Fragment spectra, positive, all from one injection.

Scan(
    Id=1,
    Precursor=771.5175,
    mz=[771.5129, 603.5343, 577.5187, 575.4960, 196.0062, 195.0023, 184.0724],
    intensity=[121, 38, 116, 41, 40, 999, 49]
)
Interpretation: Tentative composition C40H77NaO10P+. It comes off at 419 s.

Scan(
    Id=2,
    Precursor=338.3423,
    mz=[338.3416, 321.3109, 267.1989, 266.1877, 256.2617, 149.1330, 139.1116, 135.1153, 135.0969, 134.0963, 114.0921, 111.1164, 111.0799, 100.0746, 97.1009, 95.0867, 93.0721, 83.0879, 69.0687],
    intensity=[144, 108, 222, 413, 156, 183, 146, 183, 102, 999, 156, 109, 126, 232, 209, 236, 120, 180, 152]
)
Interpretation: Composition C22H44NO+; not identified further. A better scan would help confirm this. It comes off at 407 s.

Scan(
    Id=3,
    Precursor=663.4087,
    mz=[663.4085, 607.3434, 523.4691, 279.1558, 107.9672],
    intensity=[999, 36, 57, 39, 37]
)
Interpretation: Tentative composition C35H60NaO10+. A better scan would help confirm this. It comes off at 413 s.

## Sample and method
Source: Escherichia coli
Mass spectrometer: impact HD
Study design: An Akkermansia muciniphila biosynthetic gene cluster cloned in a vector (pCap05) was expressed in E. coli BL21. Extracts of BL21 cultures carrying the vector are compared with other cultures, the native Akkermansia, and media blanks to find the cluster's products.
Extract: methanol-water (4:1)
Title: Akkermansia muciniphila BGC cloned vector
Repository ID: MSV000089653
